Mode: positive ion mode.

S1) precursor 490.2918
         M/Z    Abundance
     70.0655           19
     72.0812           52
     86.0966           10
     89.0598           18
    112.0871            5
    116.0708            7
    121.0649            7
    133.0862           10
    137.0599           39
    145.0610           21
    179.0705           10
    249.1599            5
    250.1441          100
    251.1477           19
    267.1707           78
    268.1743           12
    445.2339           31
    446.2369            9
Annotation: Tentative composition C26H40N3O6+. Estimated probability 0.54. Observed at 3.0 min.
Fragment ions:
- 445.2339 = C24H33N2O6+
- 267.1707 = C14H23N2O3+
- 250.1441 = C14H20NO3+
- 249.1599 = C14H21N2O2+
- 179.0705 = C10H11O3+
- 145.0610 = C5H9N2O3+
- 137.0599 = C8H9O2+
- 121.0649 = C8H9O+
- 116.0708 = C5H10NO2+
- 112.0871 = C5H10N3+
- 86.0966 = C5H12N+
- 72.0812 = C4H10N+
- 70.0655 = C4H8N+

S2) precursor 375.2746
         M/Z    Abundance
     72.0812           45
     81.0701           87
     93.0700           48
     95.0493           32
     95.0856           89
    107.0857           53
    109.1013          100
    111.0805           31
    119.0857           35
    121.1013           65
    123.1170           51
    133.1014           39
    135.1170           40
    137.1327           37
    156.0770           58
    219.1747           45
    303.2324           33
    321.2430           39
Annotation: Losses from the precursor: 3 H2O to 321.2430. By mass alone: 156.0770 C6H10N3O2+, 137.1327 C10H17+, 135.1170 C10H15+, 133.1014 C10H13+, 123.1170 C9H15+, 119.0857 C9H11+, 111.0805 C7H11O+, 109.1013 C8H13+, 107.0857 C8H11+, 95.0856 C7H11+, 95.0493 C6H7O+, 93.0700 C7H9+, 81.0701 C6H9+, 72.0812 C4H10N+. Observed at 3.0 min.

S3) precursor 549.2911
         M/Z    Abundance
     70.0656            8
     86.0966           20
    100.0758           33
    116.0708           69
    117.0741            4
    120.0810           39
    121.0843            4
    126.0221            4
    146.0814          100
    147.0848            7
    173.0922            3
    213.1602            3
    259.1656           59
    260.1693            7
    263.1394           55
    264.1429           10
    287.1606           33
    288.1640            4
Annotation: Tentative composition C27H41N4O8+. Estimated probability 0.63. Observed at 2.9 min.
Fragment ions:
- 287.1606 = C13H23N2O5+
- 263.1394 = C14H19N2O3+
- 259.1656 = C12H23N2O4+
- 146.0814 = C6H12NO3+
- 120.0810 = C8H10N+
- 116.0708 = C5H10NO2+
- 100.0758 = C5H10NO+
- 86.0966 = C5H12N+
- 70.0656 = C4H8N+

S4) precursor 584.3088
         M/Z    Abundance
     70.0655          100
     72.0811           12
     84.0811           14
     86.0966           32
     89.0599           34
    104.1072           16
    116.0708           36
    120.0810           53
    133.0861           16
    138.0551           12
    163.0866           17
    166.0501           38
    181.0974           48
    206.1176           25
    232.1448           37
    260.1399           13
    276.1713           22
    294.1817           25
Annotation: By mass alone: 138.0551 C7H8NO2+, 133.0861 C6H13O3+, 120.0810 C8H10N+, 116.0708 C5H10NO2+, 104.1072 C5H14NO+, 89.0599 C4H9O2+, 86.0966 C5H12N+, 84.0811 C5H10N+, 72.0811 C4H10N+, 70.0655 C4H8N+. Observed at 2.8 min.

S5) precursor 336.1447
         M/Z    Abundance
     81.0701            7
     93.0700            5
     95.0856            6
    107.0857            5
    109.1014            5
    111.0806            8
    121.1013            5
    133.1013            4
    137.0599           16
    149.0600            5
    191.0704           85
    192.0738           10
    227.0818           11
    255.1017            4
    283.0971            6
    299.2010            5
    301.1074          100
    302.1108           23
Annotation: Ion C17H22NO6+, likely [M+NH4]+ of C17H18O6; structure open. Estimated probability 0.82. Observed at 3.0 min.
Fragment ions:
- 301.1074 = C17H17O5+
- 283.0971 = C17H15O4+
- 255.1017 = C16H15O3+
- 191.0704 = C11H11O3+
- 149.0600 = C9H9O2+
- 137.0599 = C8H9O2+
- 133.1013 = C10H13+
- 111.0806 = C7H11O+
- 109.1014 = C8H13+
- 107.0857 = C8H11+
- 95.0856 = C7H11+
- 93.0700 = C7H9+
- 81.0701 = C6H9+

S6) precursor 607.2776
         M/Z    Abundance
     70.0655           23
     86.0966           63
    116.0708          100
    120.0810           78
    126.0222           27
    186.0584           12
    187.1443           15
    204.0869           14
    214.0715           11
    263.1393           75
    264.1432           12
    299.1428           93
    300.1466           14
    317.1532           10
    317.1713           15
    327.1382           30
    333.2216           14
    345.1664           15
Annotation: By mass alone: 120.0810 C8H10N+, 116.0708 C5H10NO2+, 86.0966 C5H12N+, 70.0655 C4H8N+. Observed at 3.1 min.

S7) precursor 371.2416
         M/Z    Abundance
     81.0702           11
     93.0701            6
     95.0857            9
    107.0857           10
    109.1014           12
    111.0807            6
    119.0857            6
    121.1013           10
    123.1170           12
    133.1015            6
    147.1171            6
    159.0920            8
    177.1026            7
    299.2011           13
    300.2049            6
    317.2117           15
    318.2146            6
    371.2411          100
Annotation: By mass alone: 159.0920 C10H11N2+, 147.1171 C11H15+, 133.1015 C10H13+, 123.1170 C9H15+, 119.0857 C9H11+, 111.0807 C7H11O+, 109.1014 C8H13+, 107.0857 C8H11+, 95.0857 C7H11+, 93.0701 C7H9+, 81.0702 C6H9+. Observed at 3.0 min.

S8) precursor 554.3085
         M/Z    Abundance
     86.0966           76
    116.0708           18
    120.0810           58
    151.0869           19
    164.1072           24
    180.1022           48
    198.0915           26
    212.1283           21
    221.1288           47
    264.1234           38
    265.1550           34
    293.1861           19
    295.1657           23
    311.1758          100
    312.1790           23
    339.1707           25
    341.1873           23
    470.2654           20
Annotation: By mass alone: 164.1072 C10H14NO+, 151.0869 C8H11N2O+, 120.0810 C8H10N+, 116.0708 C5H10NO2+, 86.0966 C5H12N+. Observed at 2.9 min.

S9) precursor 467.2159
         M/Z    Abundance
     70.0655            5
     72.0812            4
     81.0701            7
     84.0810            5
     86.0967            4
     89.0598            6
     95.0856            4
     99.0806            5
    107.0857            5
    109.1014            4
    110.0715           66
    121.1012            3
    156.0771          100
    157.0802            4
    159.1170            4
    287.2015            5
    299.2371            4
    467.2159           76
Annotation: The ion is C24H32N2NaO6+. Another ion of the same compound would help confirm this. Observed at 2.9 min.

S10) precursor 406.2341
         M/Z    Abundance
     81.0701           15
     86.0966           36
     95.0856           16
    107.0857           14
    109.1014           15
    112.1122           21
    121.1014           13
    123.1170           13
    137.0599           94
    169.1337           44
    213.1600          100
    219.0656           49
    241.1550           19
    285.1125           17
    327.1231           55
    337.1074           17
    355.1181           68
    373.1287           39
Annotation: Ion C21H32N3O5+, likely [M+H]+ of C21H31N3O5; structure open. A better scan would help confirm this. Estimated probability 0.90. Observed at 3.1 min.
Fragment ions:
- 241.1550 = C12H21N2O3+
- 219.0656 = C12H11O4+
- 213.1600 = C11H21N2O2+
- 169.1337 = C9H17N2O+
- 137.0599 = C8H9O2+
- 123.1170 = C9H15+
- 112.1122 = C7H14N+
- 109.1014 = C8H13+
- 107.0857 = C8H11+
- 95.0856 = C7H11+
- 86.0966 = C5H12N+
- 81.0701 = C6H9+

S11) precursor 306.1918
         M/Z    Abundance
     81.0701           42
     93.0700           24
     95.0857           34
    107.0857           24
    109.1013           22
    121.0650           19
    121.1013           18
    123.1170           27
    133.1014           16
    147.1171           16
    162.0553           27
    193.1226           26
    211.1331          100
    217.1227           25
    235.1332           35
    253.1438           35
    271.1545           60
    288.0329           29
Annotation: The ion is C14H28NO6+. A better scan would help confirm this. Estimated probability 0.97. Observed at 2.9 min.
Fragment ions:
- 271.1545 = C14H23O5+
- 253.1438 = C14H21O4+
- 235.1332 = C14H19O3+
- 217.1227 = C14H17O2+
- 211.1331 = C12H19O3+
- 193.1226 = C12H17O2+
- 162.0553 = C9H8NO2+
- 147.1171 = C11H15+
- 133.1014 = C10H13+
- 123.1170 = C9H15+
- 121.0650 = C8H9O+
- 109.1013 = C8H13+
- 107.0857 = C8H11+
- 95.0857 = C7H11+
- 93.0700 = C7H9+
- 81.0701 = C6H9+

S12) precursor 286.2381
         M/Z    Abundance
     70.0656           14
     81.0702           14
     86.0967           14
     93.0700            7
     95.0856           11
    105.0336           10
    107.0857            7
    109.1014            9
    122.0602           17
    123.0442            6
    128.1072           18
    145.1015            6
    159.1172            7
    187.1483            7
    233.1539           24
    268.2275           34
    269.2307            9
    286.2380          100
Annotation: The ion is C16H32NO3+. A better scan would help confirm this. Estimated probability 0.94. Observed at 3.0 min.
Fragment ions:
- 286.2380 = C16H32NO3+ (precursor)
- 268.2275 = C16H30NO2+
- 187.1483 = C14H19+
- 145.1015 = C11H13+
- 128.1072 = C7H14NO+
- 123.0442 = C7H7O2+
- 122.0602 = C7H8NO+
- 109.1014 = C8H13+
- 107.0857 = C8H11+
- 105.0336 = C7H5O+
- 95.0856 = C7H11+
- 93.0700 = C7H9+
- 86.0967 = C5H12N+
- 81.0702 = C6H9+
- 70.0656 = C4H8N+

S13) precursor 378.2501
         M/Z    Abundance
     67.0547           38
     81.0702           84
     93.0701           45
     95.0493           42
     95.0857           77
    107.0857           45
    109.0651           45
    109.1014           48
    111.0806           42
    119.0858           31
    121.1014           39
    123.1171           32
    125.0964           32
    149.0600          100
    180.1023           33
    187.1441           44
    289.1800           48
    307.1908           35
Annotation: Tentative composition C18H36NO7+. Estimated probability 0.83. Observed at 2.9 min.
Fragment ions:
- 307.1908 = C18H27O4+
- 289.1800 = C18H25O3+
- 180.1023 = C10H14NO2+
- 149.0600 = C9H9O2+
- 125.0964 = C8H13O+
- 123.1171 = C9H15+
- 119.0858 = C9H11+
- 111.0806 = C7H11O+
- 109.1014 = C8H13+
- 109.0651 = C7H9O+
- 107.0857 = C8H11+
- 95.0857 = C7H11+
- 95.0493 = C6H7O+
- 93.0701 = C7H9+
- 81.0702 = C6H9+
- 67.0547 = C5H7+

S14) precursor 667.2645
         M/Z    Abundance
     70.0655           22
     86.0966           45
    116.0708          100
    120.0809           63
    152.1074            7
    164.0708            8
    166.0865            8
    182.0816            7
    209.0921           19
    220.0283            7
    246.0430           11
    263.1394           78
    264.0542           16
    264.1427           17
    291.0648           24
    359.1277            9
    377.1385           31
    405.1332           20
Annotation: Tentative composition C30H43N4O11S+. Likely class: Carboxylic acids and derivatives. Estimated probability 0.74. Observed at 2.9 min.
Fragment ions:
- 405.1332 = C16H25N2O8S+
- 264.0542 = C9H14NO6S+
- 263.1394 = C14H19N2O3+
- 246.0430 = C9H12NO5S+
- 220.0283 = C7H10NO5S+
- 209.0921 = C10H13N2O3+
- 182.0816 = C9H12NO3+
- 166.0865 = C9H12NO2+
- 164.0708 = C9H10NO2+
- 152.1074 = C9H14NO+
- 120.0809 = C8H10N+
- 116.0708 = C5H10NO2+
- 86.0966 = C5H12N+
- 70.0655 = C4H8N+

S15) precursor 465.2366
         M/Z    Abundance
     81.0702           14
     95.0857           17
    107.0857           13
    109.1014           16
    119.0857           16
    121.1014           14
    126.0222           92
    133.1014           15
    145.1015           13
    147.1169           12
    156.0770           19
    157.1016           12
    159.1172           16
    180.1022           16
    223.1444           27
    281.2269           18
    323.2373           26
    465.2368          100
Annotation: Ion C25H34N2NaO5+, likely [M+Na]+ of C25H34N2O5; structure open. Another ion of the same compound would help confirm this. Estimated probability 0.77. Observed at 2.9 min.
Fragment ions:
- 465.2368 = C25H34N2NaO5+ (precursor)
- 323.2373 = C23H31O+
- 281.2269 = C21H29+
- 223.1444 = C12H19N2O2+
- 180.1022 = C10H14NO2+
- 159.1172 = C12H15+
- 157.1016 = C12H13+
- 147.1169 = C11H15+
- 145.1015 = C11H13+
- 133.1014 = C10H13+
- 119.0857 = C9H11+
- 109.1014 = C8H13+
- 107.0857 = C8H11+
- 95.0857 = C7H11+
- 81.0702 = C6H9+

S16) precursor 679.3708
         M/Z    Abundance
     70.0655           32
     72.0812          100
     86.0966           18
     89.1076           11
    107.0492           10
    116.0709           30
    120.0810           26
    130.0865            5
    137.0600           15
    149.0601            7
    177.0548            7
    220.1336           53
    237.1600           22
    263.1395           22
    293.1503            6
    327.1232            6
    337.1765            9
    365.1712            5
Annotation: By mass alone: 137.0600 C8H9O2+, 130.0865 C6H12NO2+, 120.0810 C8H10N+, 116.0709 C5H10NO2+, 107.0492 C7H7O+, 89.1076 C4H13N2+, 86.0966 C5H12N+, 72.0812 C4H10N+, 70.0655 C4H8N+. Observed at 2.8 min.

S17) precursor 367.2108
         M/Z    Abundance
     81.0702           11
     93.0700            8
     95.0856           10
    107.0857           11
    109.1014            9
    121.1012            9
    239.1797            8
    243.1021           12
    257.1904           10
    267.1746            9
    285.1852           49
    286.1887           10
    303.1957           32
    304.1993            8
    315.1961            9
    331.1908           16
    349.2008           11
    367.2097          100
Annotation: Losses from the precursor: H2O to 349.2008, 2 H2O to 331.1908, CH2O2 + H2O to 303.1957. Formula candidates: C20H31O6+, score 0.67. If C20H31O6+: main product ions: 349.2008 C20H29O5+, 331.1908 C20H27O4+, 303.1957 C19H27O3+, 285.1852 C19H25O2+, 267.1746 C19H23O+, 257.1904 C18H25O+, 239.1797 C18H23+, 109.1014 C8H13+, 107.0857 C8H11+, 95.0856 C7H11+, 93.0700 C7H9+, 81.0702 C6H9+. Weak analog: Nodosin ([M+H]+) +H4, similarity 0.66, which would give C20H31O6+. Observed at 3.0 min.

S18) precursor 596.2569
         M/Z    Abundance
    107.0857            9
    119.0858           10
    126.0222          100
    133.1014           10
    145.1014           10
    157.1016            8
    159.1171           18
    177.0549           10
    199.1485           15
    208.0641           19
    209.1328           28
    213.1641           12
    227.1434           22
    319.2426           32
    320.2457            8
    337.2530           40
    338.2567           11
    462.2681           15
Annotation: Tentatively 3-Sulfocholyltaurine, CC(CCC(=O)NCCS(=O)(=O)O)C1CCC2C3C(O)CC4CC(OS(=O)(=O)O)CCC4(C)C3CC(O)C12C or a related isomer (C26H45NO10S2, [M+H]+). Likely class: Steroids and steroid derivatives. Estimated probability 0.51. Observed at 3.1 min.
Fragment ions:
- 337.2530 = C24H33O+
- 319.2426 = C24H31+
- 227.1434 = C16H19O+
- 213.1641 = C16H21+
- 209.1328 = C16H17+
- 208.0641 = C7H14NO4S+
- 199.1485 = C15H19+
- 177.0549 = C10H9O3+
- 159.1171 = C12H15+
- 157.1016 = C12H13+
- 145.1014 = C11H13+
- 133.1014 = C10H13+
- 126.0222 = C2H8NO3S+
- 119.0858 = C9H11+
- 107.0857 = C8H11+
Chance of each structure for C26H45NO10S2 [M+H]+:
- 10% CC(CCC(=O)NCCS(=O)(=O)O)C1CCC2C3C(OS(=O)(=O)O)CC4CC(O)CCC4(C)C3CC(O)C12C
- 7% 3-Sulfocholyltaurine, CC(CCC(=O)NCCS(=O)(=O)O)C1CCC2C3C(O)CC4CC(OS(=O)(=O)O)CCC4(C)C3CC(O)C12C
- 83% something else

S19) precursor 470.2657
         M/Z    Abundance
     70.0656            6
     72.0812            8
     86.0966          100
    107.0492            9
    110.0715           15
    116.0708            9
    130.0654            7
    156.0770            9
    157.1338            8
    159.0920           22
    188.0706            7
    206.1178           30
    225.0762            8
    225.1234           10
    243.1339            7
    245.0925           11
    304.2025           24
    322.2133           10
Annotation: Tentative composition C26H36N3O5+. Another ion of the same compound would help confirm this. Estimated probability 0.77. Observed at 2.9 min.
Fragment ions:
- 322.2133 = C17H28N3O3+
- 304.2025 = C17H26N3O2+
- 245.0925 = C13H13N2O3+
- 243.1339 = C11H19N2O4+
- 225.1234 = C11H17N2O3+
- 225.0762 = C11H13O5+
- 206.1178 = C12H16NO2+
- 188.0706 = C11H10NO2+
- 159.0920 = C10H11N2+
- 157.1338 = C8H17N2O+
- 156.0770 = C6H10N3O2+
- 130.0654 = C9H8N+
- 116.0708 = C5H10NO2+
- 110.0715 = C5H8N3+
- 107.0492 = C7H7O+
- 86.0966 = C5H12N+
- 72.0812 = C4H10N+
- 70.0656 = C4H8N+

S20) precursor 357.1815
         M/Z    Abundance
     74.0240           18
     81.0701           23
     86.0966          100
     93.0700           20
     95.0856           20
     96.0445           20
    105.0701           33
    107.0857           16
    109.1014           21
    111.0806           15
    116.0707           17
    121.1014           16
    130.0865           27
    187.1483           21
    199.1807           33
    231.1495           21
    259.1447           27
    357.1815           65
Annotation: Formula candidates: C20H25N2O4+, score 0.84. Top candidate: [M+H]+ of C20H24N2O4. If C20H25N2O4+: fragments: 259.1447 C15H19N2O2+, 231.1495 C14H19N2O+, 187.1483 C14H19+, 130.0865 C6H12NO2+, 116.0707 C5H10NO2+, 111.0806 C7H11O+, 109.1014 C8H13+, 107.0857 C8H11+, 105.0701 C8H9+, 96.0445 C5H6NO+, 95.0856 C7H11+, 93.0700 C7H9+, 86.0966 C5H12N+, 81.0701 C6H9+, 74.0240 C2H4NO2+. Observed at 2.8 min.

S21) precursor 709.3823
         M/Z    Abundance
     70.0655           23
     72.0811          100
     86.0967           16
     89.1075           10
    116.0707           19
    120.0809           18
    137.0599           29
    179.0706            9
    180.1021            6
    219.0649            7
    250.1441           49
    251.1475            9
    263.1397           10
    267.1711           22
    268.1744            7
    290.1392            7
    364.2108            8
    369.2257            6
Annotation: By mass alone: 137.0599 C8H9O2+, 120.0809 C8H10N+, 116.0707 C5H10NO2+, 89.1075 C4H13N2+, 86.0967 C5H12N+, 72.0811 C4H10N+, 70.0655 C4H8N+. Observed at 2.9 min.

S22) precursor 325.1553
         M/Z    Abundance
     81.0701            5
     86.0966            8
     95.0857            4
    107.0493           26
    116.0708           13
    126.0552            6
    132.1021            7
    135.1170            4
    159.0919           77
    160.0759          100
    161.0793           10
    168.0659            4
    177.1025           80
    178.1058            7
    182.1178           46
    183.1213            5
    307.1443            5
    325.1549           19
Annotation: Tentative composition C19H21N2O3+. Estimated probability 0.86. Observed at 3.0 min.
Fragment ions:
- 325.1549 = C19H21N2O3+ (precursor)
- 307.1443 = C19H19N2O2+
- 182.1178 = C10H16NO2+
- 177.1025 = C10H13N2O+
- 168.0659 = C8H10NO3+
- 160.0759 = C10H10NO+
- 159.0919 = C10H11N2+
- 135.1170 = C10H15+
- 132.1021 = C6H14NO2+
- 126.0552 = C6H8NO2+
- 116.0708 = C5H10NO2+
- 107.0493 = C7H7O+
- 95.0857 = C7H11+
- 86.0966 = C5H12N+
- 81.0701 = C6H9+

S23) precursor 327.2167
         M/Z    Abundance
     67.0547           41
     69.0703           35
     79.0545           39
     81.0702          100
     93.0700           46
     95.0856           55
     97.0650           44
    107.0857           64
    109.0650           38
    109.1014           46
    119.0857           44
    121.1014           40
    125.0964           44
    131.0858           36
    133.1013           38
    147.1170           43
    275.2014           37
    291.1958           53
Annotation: Losses from the precursor: 2 H2O to 291.1958. By mass alone: 147.1170 C11H15+, 133.1013 C10H13+, 125.0964 C8H13O+, 119.0857 C9H11+, 109.1014 C8H13+, 109.0650 C7H9O+, 107.0857 C8H11+, 97.0650 C6H9O+, 95.0856 C7H11+, 93.0700 C7H9+, 81.0702 C6H9+, 79.0545 C6H7+, 69.0703 C5H9+, 67.0547 C5H7+. Observed at 3.0 min.

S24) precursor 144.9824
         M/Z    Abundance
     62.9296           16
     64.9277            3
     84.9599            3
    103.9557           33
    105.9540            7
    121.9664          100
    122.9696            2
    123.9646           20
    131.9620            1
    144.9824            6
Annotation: Likely inorganic or metal-containing ion. Estimated probability 0.80. Observed at 2.9 min.

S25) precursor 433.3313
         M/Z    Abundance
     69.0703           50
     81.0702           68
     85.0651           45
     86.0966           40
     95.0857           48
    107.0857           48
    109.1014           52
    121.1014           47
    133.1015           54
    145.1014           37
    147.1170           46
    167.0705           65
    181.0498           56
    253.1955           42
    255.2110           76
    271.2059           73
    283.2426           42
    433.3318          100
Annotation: By mass alone: 147.1170 C11H15+, 145.1014 C11H13+, 133.1015 C10H13+, 109.1014 C8H13+, 107.0857 C8H11+, 95.0857 C7H11+, 86.0966 C5H12N+, 85.0651 C5H9O+, 81.0702 C6H9+, 69.0703 C5H9+. Observed at 3.0 min.

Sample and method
Source: Mus musculus
Mass spectrometer: Q Exactive
Preparation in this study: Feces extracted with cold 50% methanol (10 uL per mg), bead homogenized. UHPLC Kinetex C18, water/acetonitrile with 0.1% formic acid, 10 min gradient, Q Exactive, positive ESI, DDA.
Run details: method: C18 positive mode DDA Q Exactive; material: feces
Data set: Maternal Infant Mouse Antibiotics
